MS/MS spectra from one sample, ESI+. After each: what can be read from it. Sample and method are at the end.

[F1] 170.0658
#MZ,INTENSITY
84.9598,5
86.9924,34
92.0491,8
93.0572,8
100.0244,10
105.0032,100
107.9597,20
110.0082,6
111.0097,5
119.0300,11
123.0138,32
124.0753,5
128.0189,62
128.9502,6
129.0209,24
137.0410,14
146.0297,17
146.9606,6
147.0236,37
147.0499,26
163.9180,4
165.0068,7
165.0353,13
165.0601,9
Probably not a sample metabolite as such: magnesium adduct ion, MgC6H12NO3+. A better scan would help confirm this. (p = 0.84). It comes off at 1.3 min.

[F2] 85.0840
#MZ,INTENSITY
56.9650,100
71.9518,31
Best ion formula, uncertain: C5H10N+. The selected precursor is its M+1 isotope peak. It comes off at 1.3 min.

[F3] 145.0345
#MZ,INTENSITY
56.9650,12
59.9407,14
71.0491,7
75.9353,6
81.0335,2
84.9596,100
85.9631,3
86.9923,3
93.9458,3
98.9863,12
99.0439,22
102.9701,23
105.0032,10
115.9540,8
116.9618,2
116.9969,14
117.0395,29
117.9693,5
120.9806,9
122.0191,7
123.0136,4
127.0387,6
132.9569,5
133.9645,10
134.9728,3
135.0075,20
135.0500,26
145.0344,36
Precursor loses CO to 117.0395. No confident formula. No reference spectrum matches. It comes off at 1.3 min.

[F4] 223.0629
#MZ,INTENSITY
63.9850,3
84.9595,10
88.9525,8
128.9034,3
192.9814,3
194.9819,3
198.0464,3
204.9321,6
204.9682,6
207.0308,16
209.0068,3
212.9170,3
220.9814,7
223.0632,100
Likely siloxane background ion. A better scan would help confirm this. (p = 0.93). It comes off at 1.3 min.

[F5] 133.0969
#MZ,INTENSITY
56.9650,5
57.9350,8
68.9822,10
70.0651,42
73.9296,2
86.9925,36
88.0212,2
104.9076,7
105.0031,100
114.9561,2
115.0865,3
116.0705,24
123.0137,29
The ion is C5H13N2O2+. Some main peaks are unassigned, so the spectrum may be mixed. It comes off at 1.3 min.

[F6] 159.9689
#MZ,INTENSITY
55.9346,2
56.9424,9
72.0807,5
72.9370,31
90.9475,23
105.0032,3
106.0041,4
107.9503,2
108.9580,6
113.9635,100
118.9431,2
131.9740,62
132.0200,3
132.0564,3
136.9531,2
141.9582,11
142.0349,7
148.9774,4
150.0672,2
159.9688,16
Likely inorganic or metal-containing ion. (p = 0.80). It comes off at 1.3 min.

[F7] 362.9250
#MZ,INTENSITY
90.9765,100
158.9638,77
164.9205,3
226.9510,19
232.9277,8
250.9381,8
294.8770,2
Probably not a sample metabolite as such: salt cluster ion, C5H5O10Na6+. (p = 0.94). It comes off at 1.4 min.

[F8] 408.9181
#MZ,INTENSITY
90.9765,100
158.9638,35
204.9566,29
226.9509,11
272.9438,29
Likely inorganic or metal-containing ion. (p = 0.80). It comes off at 1.4 min.

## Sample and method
Organism: Homo sapiens
Preparation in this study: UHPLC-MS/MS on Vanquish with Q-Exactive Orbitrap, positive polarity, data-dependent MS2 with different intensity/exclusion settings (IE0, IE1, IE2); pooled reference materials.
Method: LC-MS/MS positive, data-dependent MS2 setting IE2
Material: plasma
Study: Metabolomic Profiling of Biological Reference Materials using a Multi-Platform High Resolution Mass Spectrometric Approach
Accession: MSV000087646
